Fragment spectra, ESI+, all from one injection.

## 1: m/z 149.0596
105.034 205 C7H5O+
106.000 42
149.061 999 precursor
Best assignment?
Composition C9H9O2+; not identified further. This scan alone may not settle the call. (p = 0.98). Retention 6.5 min.
Chance of each structure: Cinnamic acid, O=C(O)C=Cc1ccccc1 as [M+H]+ 0.21; Vinyl benzoate, C=COC(=O)c1ccccc1 as [M+H]+ 0.07; 2-Hydroxyethyl benzoate, O=C(OCCO)c1ccccc1 as [M+H-H2O]+ 0.05; 2-phenyl-1,3-dioxolan-2-ol, OC1(c2ccccc2)OCCO1 as [M+H-H2O]+ 0.03; none of these 0.64

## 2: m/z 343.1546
105.031 214
106.025 28
162.996 20
163.074 999 C10H11O2+
164.078 128
267.274 29
341.197 45
341.259 33
Which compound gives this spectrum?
Tentatively Di(propylene glycol) dibenzoate, CC(COCC(C)OC(=O)c1ccccc1)OC(=O)c1ccccc1 (C20H22O5, [M+H]+). This scan alone may not settle the call. (p = 0.56). Retention 6.5 min.
Chance of each structure for C20H22O5 [M+H]+: Di(propylene glycol) dibenzoate, CC(COCC(C)OC(=O)c1ccccc1)OC(=O)c1ccccc1 0.56; 2-(2-benzoyloxypropoxy)propyl benzoate, CC(COC(=O)c1ccccc1)OCC(C)OC(=O)c1ccccc1 0.06; 3-(3-benzoyloxypropoxy)propyl benzoate, O=C(OCCCOCCCOC(=O)c1ccccc1)c1ccccc1 0.06; none of these 0.32

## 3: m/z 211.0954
95.047 118 C6H7O+
113.128 126
125.096 139 C8H13O+
149.034 231
149.060 999 C9H9O2+
150.069 105
211.097 259 precursor
Which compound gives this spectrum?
Tentative composition C11H15O4+. (p = 0.87). Retention 6.5 min.

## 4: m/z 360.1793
105.034 358 C7H5O+
163.074 999 C10H11O2+
164.083 158
227.048 131
231.013 197
233.817 33
337.132 149
339.230 149
343.154 158 C20H23O5+
357.230 131
Which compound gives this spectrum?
Tentatively Di(propylene glycol) dibenzoate, CC(COCC(C)OC(=O)c1ccccc1)OC(=O)c1ccccc1 (C20H22O5, [M+NH4]+). (p = 0.59). Retention 6.5 min.
Chance of each structure for C20H22O5 [M+NH4]+: Di(propylene glycol) dibenzoate, CC(COCC(C)OC(=O)c1ccccc1)OC(=O)c1ccccc1 0.59; 2-(2-benzoyloxypropoxy)propyl benzoate, CC(COC(=O)c1ccccc1)OCC(C)OC(=O)c1ccccc1 0.14; 2-(1-benzoyloxypropan-2-yloxy)propyl benzoate, CC(COC(=O)c1ccccc1)OC(C)COC(=O)c1ccccc1 0.06; 3-(3-benzoyloxypropoxy)propyl benzoate, O=C(OCCCOCCCOC(=O)c1ccccc1)c1ccccc1 0.04; none of these 0.17

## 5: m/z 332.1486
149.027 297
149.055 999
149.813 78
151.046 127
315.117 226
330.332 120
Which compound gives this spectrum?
Tentative composition C18H22NO5+. This scan alone may not settle the call. Retention 6.5 min.

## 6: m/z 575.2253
233.081 111 C13H13O4+
261.072 56
261.111 495
262.111 110
337.052 102 C13H14NaO9+
337.105 826
338.087 125
338.111 157
365.136 999
366.142 168
Best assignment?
Likely formula C31H36O9 ([M+Na]+, ion C31H36NaO9+). (p = 0.77). Retention 6.6 min.

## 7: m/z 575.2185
233.076 148 C11H14NaO4+
243.099 81 C13H16NaO3+
261.076 139
261.111 742
262.116 138
263.148 81 C12H23O6+
337.101 836
338.106 174
365.135 999
366.140 459
Identity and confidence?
Likely formula C31H36O9 ([M+Na]+, ion C31H36NaO9+). This scan alone may not settle the call. (p = 0.74). Retention 6.6 min.

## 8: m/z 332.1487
105.036 147
149.019 125
149.060 999 C9H9O2+
150.019 50 C7H4NO3+
275.169 131
315.115 136
329.176 122
330.164 75
Which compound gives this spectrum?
Composition C18H22NO5+; not identified further. This scan alone may not settle the call. (p = 0.96). Retention 6.6 min.
Chance of each structure for C18H18O5 [M+NH4]+: Diethylene glycol dibenzoate, O=C(OCCOCCOC(=O)c1ccccc1)c1ccccc1 0.30; none of these 0.70

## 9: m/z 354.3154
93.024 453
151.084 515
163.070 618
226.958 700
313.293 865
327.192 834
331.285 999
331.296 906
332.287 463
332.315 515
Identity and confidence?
Tentative composition C23H41NNa+. This ion alone may not settle the call. Much of the strong signal is not assigned to this ion. Retention 6.6 min.

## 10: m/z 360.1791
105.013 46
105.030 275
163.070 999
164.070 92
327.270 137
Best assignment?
Tentative composition C20H26NO5+. This scan alone may not settle the call. Much of the strong signal is not assigned to this ion. Retention 6.6 min.

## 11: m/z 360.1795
163.034 202
163.074 999 C10H11O2+
164.069 173
164.153 63
179.057 108
245.230 98
261.100 72
321.028 72
358.302 72
358.364 106
Which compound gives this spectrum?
Tentatively Di(propylene glycol) dibenzoate, CC(COCC(C)OC(=O)c1ccccc1)OC(=O)c1ccccc1 or a related isomer (C20H22O5, [M+NH4]+). (p = 0.53). Retention 6.7 min.
Chance of each structure for C20H22O5 [M+NH4]+: Di(propylene glycol) dibenzoate, CC(COCC(C)OC(=O)c1ccccc1)OC(=O)c1ccccc1 0.48; none of these 0.52

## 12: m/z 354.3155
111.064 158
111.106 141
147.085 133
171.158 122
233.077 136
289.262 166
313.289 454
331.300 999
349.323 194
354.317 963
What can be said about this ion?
Tentative composition C23H41NNa+. This ion alone may not settle the call. Retention 6.7 min.

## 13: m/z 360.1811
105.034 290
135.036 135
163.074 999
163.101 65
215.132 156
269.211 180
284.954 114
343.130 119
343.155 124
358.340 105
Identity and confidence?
Composition C20H26NO5+; not identified further. This scan alone may not settle the call. Much of the strong signal is not assigned to this ion. Retention 6.7 min.

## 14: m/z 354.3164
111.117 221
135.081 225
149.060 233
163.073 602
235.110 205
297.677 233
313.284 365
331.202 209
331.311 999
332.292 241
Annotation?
Tentative composition C23H41NNa+. This ion alone may not settle the call. Much of the strong signal is not assigned to this ion. Retention 6.8 min.

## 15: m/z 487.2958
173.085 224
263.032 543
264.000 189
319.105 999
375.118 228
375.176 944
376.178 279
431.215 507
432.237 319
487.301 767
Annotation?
Tentative composition C29H44O4P+. This scan alone may not settle the call. Retention 6.8 min.

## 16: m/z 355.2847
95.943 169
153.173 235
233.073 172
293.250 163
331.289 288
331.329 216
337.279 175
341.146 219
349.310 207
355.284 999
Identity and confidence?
Tentative composition C21H39O4+. This scan alone may not settle the call. Much of the strong signal is not assigned to this ion. Retention 6.8 min.

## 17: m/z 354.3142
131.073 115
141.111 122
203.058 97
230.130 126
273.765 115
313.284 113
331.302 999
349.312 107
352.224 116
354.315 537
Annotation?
Tentative composition C23H41NNa+. This ion alone may not settle the call. Much of the strong signal is not assigned to this ion. Retention 6.8 min.

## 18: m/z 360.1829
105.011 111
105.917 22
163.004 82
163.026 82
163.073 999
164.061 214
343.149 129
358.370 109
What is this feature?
Composition C20H26NO5+; not identified further. This scan alone may not settle the call. Much of the strong signal is not assigned to this ion. Retention 6.8 min.

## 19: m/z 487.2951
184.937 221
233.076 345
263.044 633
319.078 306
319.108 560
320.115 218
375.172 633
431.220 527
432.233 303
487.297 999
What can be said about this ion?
Tentative composition C29H44O4P+. This scan alone may not settle the call. Much of the strong signal is not assigned to this ion. Retention 6.8 min.

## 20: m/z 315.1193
75.026 24
105.035 130 C7H5O+
106.022 25
149.059 999 C9H9O2+
150.021 46
150.063 114
151.070 33
256.819 22
Best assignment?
Tentatively Diethylene glycol dibenzoate, O=C(OCCOCCOC(=O)c1ccccc1)c1ccccc1 (C18H18O5, [M+H]+). This scan alone may not settle the call. (p = 0.62). Retention 6.9 min.
Chance of each structure for C18H18O5 [M+H]+: Diethylene glycol dibenzoate, O=C(OCCOCCOC(=O)c1ccccc1)c1ccccc1 0.62; none of these 0.38

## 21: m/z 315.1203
105.036 146
106.038 26
149.007 31
149.058 999 C9H9O2+
150.054 127
151.065 57
217.109 26
313.235 23
313.282 21
Annotation?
Tentatively Diethylene glycol dibenzoate, O=C(OCCOCCOC(=O)c1ccccc1)c1ccccc1 (C18H18O5, [M+H]+). This scan alone may not settle the call. (p = 0.62). Retention 6.9 min.
Chance of each structure for C18H18O5 [M+H]+: Diethylene glycol dibenzoate, O=C(OCCOCCOC(=O)c1ccccc1)c1ccccc1 0.62; none of these 0.38

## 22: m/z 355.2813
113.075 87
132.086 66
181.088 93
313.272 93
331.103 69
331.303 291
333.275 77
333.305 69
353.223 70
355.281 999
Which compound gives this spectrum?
Tentative composition C21H39O4+. This scan alone may not settle the call. Retention 6.9 min.

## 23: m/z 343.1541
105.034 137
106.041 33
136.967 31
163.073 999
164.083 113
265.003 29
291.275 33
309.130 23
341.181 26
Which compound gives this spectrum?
Composition C20H23O5+; not identified further. This scan alone may not settle the call. Much of the strong signal is not assigned to this ion. Retention 7.0 min.

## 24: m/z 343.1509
105.035 241 C7H5O+
155.082 36
163.030 58
163.076 999 C10H11O2+
164.044 25
164.078 119
165.084 46
287.163 26
341.198 54
341.240 26
Identity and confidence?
Tentatively Di(propylene glycol) dibenzoate, CC(COCC(C)OC(=O)c1ccccc1)OC(=O)c1ccccc1 or a related isomer (C20H22O5, [M+H]+). This scan alone may not settle the call. (p = 0.67). Retention 7.0 min.
Chance of each structure for C20H22O5 [M+H]+: Di(propylene glycol) dibenzoate, CC(COCC(C)OC(=O)c1ccccc1)OC(=O)c1ccccc1 0.44; 3-(3-benzoyloxypropoxy)propyl benzoate, O=C(OCCCOCCCOC(=O)c1ccccc1)c1ccccc1 0.06; 2-(2-benzoyloxypropoxy)propyl benzoate, CC(COC(=O)c1ccccc1)OCC(C)OC(=O)c1ccccc1 0.05; none of these 0.45

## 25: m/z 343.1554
105.036 251
106.034 41
163.015 32
163.074 999 C10H11O2+
164.079 110
165.083 31
276.844 36
What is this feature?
Tentatively Di(propylene glycol) dibenzoate, CC(COCC(C)OC(=O)c1ccccc1)OC(=O)c1ccccc1 (C20H22O5, [M+H]+). This scan alone may not settle the call. (p = 0.56). Retention 7.1 min.
Chance of each structure for C20H22O5 [M+H]+: Di(propylene glycol) dibenzoate, CC(COCC(C)OC(=O)c1ccccc1)OC(=O)c1ccccc1 0.56; 2-(2-benzoyloxypropoxy)propyl benzoate, CC(COC(=O)c1ccccc1)OCC(C)OC(=O)c1ccccc1 0.07; 3-(3-benzoyloxypropoxy)propyl benzoate, O=C(OCCCOCCCOC(=O)c1ccccc1)c1ccccc1 0.06; none of these 0.31

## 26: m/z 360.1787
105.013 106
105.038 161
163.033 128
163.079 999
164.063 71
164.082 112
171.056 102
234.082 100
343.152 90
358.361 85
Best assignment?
Tentative composition C20H26NO5+. This scan alone may not settle the call. Much of the strong signal is not assigned to this ion. Retention 7.1 min.

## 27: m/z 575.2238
174.955 94
233.079 104
243.074 79
261.058 136
261.105 804
337.102 999 C18H18NaO5+
337.966 83
338.109 183
365.134 857
366.136 216
Annotation?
Likely formula C31H36O9 ([M+Na]+, ion C31H36NaO9+). (p = 0.77). Retention 7.1 min.

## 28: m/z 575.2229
233.072 136
259.097 68 C15H15O4+
261.106 458
262.101 66
337.102 973 C18H18NaO5+
338.104 216
365.050 107
365.136 999
366.137 196
367.141 65
Annotation?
Likely formula C31H36O9 ([M+Na]+, ion C31H36NaO9+). (p = 0.78). Retention 7.1 min.

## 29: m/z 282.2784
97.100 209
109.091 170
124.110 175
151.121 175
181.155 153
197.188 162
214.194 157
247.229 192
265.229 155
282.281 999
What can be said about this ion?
Tentative composition C18H36NO+. Retention 7.2 min.

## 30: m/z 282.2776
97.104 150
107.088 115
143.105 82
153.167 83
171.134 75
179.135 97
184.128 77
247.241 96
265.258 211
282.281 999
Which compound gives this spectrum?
Composition C18H36NO+; not identified further. This scan alone may not settle the call. Retention 7.2 min.

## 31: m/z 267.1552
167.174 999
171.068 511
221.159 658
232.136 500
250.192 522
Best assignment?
Tentative composition C15H23O4+. This scan alone may not settle the call. Retention 7.4 min.

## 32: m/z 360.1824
105.040 113
150.071 90
163.076 999 C10H11O2+
164.036 127
165.080 100
319.171 55
336.320 82
Annotation?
Tentatively Di(propylene glycol) dibenzoate, CC(COCC(C)OC(=O)c1ccccc1)OC(=O)c1ccccc1 or a related isomer (C20H22O5, [M+NH4]+). This scan alone may not settle the call. (p = 0.58). Retention 7.5 min.
Chance of each structure for C20H22O5 [M+NH4]+: Di(propylene glycol) dibenzoate, CC(COCC(C)OC(=O)c1ccccc1)OC(=O)c1ccccc1 0.26; 2-(2-benzoyloxypropoxy)propyl benzoate, CC(COC(=O)c1ccccc1)OCC(C)OC(=O)c1ccccc1 0.09; 2-(1-benzoyloxypropan-2-yloxy)propyl benzoate, CC(COC(=O)c1ccccc1)OC(C)COC(=O)c1ccccc1 0.08; 3-(3-benzoyloxypropoxy)propyl benzoate, O=C(OCCCOCCCOC(=O)c1ccccc1)c1ccccc1 0.06; none of these 0.51

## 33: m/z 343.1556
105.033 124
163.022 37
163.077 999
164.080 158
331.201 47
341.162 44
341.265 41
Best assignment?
Tentative composition C20H23O5+. This scan alone may not settle the call. Much of the strong signal is not assigned to this ion. Retention 7.6 min.

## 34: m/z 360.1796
105.035 55
163.043 54
163.076 999 C10H11O2+
199.031 130
264.951 128
300.100 74
341.282 38
343.143 80
344.167 58
Best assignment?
Likely Di(propylene glycol) dibenzoate, CC(COCC(C)OC(=O)c1ccccc1)OC(=O)c1ccccc1 or a close isomer (C20H22O5, [M+NH4]+). Likely class: Benzene and substituted derivatives. This scan alone may not settle the call. (p = 0.79). Retention 7.6 min.
Chance of each structure for C20H22O5 [M+NH4]+: Di(propylene glycol) dibenzoate, CC(COCC(C)OC(=O)c1ccccc1)OC(=O)c1ccccc1 0.46; 2-(2-benzoyloxypropoxy)propyl benzoate, CC(COC(=O)c1ccccc1)OCC(C)OC(=O)c1ccccc1 0.19; 2-(1-benzoyloxypropan-2-yloxy)propyl benzoate, CC(COC(=O)c1ccccc1)OC(C)COC(=O)c1ccccc1 0.09; 3-(3-benzoyloxypropoxy)propyl benzoate, O=C(OCCCOCCCOC(=O)c1ccccc1)c1ccccc1 0.08; none of these 0.18

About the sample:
Instrument: maXis
Method: reverse phase C18, positive ESI, maXis II
Run type: blank
Study: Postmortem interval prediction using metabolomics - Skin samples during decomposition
